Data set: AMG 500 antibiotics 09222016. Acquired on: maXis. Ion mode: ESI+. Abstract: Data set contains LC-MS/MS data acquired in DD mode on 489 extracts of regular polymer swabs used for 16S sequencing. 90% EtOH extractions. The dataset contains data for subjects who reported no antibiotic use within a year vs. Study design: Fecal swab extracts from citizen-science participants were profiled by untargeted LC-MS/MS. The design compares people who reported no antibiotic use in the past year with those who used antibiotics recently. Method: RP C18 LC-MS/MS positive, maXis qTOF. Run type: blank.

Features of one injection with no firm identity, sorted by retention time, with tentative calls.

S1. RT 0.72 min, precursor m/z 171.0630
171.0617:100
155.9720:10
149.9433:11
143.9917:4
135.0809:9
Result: Best ion formula, uncertain: C6H12NaO4+. Another ion of the same compound would help confirm this.

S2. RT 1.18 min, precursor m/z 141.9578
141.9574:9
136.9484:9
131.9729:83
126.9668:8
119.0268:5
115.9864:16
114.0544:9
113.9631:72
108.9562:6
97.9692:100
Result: Reads as inorganic or metal-containing ion.

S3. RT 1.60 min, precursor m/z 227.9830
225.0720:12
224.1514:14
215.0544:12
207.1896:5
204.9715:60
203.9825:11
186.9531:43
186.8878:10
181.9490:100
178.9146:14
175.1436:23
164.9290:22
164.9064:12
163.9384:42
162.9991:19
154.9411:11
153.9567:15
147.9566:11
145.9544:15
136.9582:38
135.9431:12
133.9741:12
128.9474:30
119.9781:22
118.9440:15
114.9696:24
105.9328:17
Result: Reads as inorganic or metal-containing ion. This scan alone may not settle the call.

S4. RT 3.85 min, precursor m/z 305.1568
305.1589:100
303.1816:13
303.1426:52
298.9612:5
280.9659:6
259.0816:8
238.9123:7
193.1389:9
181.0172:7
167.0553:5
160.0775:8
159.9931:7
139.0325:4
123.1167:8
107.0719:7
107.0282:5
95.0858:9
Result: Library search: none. Formula: undetermined.

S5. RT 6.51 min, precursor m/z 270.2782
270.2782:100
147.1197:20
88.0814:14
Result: Best ion formula, uncertain: C17H36NO+. This scan alone may not settle the call.

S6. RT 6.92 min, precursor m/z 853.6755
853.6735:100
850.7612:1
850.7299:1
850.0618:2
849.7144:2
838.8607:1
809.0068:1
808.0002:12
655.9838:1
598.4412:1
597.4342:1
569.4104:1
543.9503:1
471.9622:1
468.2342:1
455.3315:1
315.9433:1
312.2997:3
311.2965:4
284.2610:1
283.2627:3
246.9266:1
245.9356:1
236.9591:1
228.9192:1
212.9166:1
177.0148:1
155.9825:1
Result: Composition C48H94NaO10+; not identified further. Another ion of the same compound would help confirm this.

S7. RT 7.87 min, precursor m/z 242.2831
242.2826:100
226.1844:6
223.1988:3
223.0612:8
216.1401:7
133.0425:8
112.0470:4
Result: Best ion formula, uncertain: C16H36N+. This scan alone may not settle the call.

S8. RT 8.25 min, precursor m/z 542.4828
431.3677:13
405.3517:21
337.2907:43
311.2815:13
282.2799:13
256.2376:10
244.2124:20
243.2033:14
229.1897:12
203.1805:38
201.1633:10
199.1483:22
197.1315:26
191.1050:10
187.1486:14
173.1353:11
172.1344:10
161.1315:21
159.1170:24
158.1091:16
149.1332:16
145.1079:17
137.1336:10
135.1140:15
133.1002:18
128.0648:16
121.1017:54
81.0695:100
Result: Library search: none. Formula: undetermined.

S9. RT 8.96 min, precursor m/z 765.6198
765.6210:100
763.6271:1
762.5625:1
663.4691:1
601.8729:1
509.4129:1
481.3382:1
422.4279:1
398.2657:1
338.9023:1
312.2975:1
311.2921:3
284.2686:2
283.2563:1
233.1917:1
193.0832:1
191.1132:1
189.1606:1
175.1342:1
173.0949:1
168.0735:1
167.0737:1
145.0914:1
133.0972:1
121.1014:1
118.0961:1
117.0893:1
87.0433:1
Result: Best ion formula, uncertain: C44H86NaO8+. Another ion of the same compound would help confirm this.

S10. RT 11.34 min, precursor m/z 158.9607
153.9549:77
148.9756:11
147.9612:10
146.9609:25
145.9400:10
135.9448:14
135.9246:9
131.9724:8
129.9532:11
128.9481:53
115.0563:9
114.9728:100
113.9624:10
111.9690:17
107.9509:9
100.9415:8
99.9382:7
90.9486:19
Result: Reads as inorganic or metal-containing ion.

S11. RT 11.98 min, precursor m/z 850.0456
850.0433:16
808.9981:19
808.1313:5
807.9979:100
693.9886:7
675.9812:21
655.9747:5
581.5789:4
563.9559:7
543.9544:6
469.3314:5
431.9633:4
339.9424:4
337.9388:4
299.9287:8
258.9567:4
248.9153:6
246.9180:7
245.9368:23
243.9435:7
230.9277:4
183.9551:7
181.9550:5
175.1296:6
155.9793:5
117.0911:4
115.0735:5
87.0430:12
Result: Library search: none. Formula: undetermined. Precursor loses C3H6 to 807.9979.

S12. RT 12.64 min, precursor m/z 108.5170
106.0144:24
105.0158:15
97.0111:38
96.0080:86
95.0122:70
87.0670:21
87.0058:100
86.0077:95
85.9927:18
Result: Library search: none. Formula: undetermined.
